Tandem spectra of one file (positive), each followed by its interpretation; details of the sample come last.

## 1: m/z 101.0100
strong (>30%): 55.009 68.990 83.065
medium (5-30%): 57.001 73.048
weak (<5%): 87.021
Reads as inorganic or metal-containing ion. This scan alone may not settle the call. Estimated probability 0.78. Observed at 90 s.

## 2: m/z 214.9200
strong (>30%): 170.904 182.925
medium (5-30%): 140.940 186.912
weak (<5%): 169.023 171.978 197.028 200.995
Reads as inorganic or metal-containing ion. This scan alone may not settle the call. Estimated probability 0.78. Observed at 94 s.

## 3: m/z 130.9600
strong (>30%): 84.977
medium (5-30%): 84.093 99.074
Reads as inorganic or metal-containing ion. This scan alone may not settle the call. Estimated probability 0.78. Observed at 101 s.

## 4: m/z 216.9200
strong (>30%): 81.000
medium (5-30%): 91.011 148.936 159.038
Reads as inorganic or metal-containing ion. This scan alone may not settle the call. Estimated probability 0.78. Observed at 105 s.

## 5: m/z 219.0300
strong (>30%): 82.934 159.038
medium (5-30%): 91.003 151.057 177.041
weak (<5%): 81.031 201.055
Reads as inorganic or metal-containing ion. This scan alone may not settle the call. Estimated probability 0.78. Observed at 109 s.

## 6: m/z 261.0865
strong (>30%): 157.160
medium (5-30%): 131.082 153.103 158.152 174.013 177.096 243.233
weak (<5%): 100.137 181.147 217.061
The ion is C8H18N2NaO4S+. This scan alone may not settle the call. Some main peaks are unassigned, so the spectrum may be mixed. Observed at 110 s.

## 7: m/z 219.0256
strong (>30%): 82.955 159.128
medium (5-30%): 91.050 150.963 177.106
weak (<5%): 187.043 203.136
Reads as inorganic or metal-containing ion. This scan alone may not settle the call. Estimated probability 0.77. Observed at 110 s.

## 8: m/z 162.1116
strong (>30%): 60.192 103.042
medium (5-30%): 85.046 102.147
Best ion formula, uncertain: C7H16NO3+. This scan alone may not settle the call. Some main peaks are unassigned, so the spectrum may be mixed. Observed at 113 s.

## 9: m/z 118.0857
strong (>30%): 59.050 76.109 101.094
The ion is C5H12NO2+. This scan alone may not settle the call. Some main peaks are unassigned, so the spectrum may be mixed. Observed at 114 s.

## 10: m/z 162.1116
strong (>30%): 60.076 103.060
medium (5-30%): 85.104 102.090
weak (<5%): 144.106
Best ion formula, uncertain: C7H16NO3+. This scan alone may not settle the call. Some main peaks are unassigned, so the spectrum may be mixed. Observed at 117 s.

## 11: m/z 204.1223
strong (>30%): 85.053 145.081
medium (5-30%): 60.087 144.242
The ion is C9H18NO4+. This scan alone may not settle the call. Some main peaks are unassigned, so the spectrum may be mixed. Observed at 119 s.

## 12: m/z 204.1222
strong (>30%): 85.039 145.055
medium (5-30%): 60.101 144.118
The ion is C9H18NO4+. This scan alone may not settle the call. Some main peaks are unassigned, so the spectrum may be mixed. Observed at 122 s.

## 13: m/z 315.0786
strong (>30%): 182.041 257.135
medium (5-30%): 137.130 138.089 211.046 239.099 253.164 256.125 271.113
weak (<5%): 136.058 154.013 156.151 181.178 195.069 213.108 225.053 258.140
Best ion formula, uncertain: C10H16N2NaO8+. This scan alone may not settle the call. Some main peaks are unassigned, so the spectrum may be mixed. Observed at 124 s.

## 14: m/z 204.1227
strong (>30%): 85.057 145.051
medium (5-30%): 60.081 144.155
Best ion formula, uncertain: C9H18NO4+. This scan alone may not settle the call. Some main peaks are unassigned, so the spectrum may be mixed. Observed at 161 s.

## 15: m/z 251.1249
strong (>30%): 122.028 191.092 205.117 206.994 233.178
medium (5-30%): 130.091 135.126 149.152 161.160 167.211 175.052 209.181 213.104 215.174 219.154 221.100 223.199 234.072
Best ion formula, uncertain: C12H20NaO4+. This ion alone may not settle the call. Some main peaks are unassigned, so the spectrum may be mixed. Observed at 184 s.

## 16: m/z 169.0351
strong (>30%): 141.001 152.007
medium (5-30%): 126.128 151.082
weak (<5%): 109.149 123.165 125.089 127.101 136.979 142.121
The ion is C5H5N4O3+. This scan alone may not settle the call. Some main peaks are unassigned, so the spectrum may be mixed. Observed at 193 s.

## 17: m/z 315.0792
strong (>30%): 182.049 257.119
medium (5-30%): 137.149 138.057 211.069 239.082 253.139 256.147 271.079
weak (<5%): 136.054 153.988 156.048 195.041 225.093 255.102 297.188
The ion is C10H16N2NaO8+. This scan alone may not settle the call. Some main peaks are unassigned, so the spectrum may be mixed. Observed at 205 s.

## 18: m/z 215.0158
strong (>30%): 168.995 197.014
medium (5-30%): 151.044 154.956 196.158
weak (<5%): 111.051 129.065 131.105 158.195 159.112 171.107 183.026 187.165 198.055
Best ion formula, uncertain: C6H8NaO7+. This scan alone may not settle the call. Some main peaks are unassigned, so the spectrum may be mixed. Observed at 217 s.

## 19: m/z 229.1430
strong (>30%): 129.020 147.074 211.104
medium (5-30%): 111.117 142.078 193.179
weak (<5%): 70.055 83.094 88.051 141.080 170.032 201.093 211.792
Best ion formula, uncertain: C12H21O4+. This scan alone may not settle the call. Some main peaks are unassigned, so the spectrum may be mixed. Observed at 226 s.

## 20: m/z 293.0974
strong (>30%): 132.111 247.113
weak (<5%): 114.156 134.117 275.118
Reads as metal adduct ion. This scan alone may not settle the call. Estimated probability 0.81. Observed at 228 s.

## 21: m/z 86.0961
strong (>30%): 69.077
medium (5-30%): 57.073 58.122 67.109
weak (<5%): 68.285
Best ion formula, uncertain: C5H12N+. This scan alone may not settle the call. Some main peaks are unassigned, so the spectrum may be mixed. Observed at 278 s.

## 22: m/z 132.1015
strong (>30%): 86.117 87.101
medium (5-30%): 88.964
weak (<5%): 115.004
Best ion formula, uncertain: C6H14NO2+. Some main peaks are unassigned, so the spectrum may be mixed. Observed at 279 s.

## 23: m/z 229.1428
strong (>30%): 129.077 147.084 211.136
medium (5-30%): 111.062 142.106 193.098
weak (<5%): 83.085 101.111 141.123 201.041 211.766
Best ion formula, uncertain: C12H21O4+. This scan alone may not settle the call. Observed at 280 s.

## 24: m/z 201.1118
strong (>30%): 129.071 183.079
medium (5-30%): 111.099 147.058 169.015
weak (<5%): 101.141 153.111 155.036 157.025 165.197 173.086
Best ion formula, uncertain: C10H17O4+. This scan alone may not settle the call. Some main peaks are unassigned, so the spectrum may be mixed. Observed at 290 s.

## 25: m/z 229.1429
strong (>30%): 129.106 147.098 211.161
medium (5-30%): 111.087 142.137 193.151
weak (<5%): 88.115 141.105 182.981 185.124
Best ion formula, uncertain: C12H21O4+. This scan alone may not settle the call. Some main peaks are unassigned, so the spectrum may be mixed. Observed at 313 s.

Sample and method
Source: Homo sapiens
Mass spectrometer: LTQ Orbitrap Velos (Thermo Scientific)
Run details: material: maternal plasma
Data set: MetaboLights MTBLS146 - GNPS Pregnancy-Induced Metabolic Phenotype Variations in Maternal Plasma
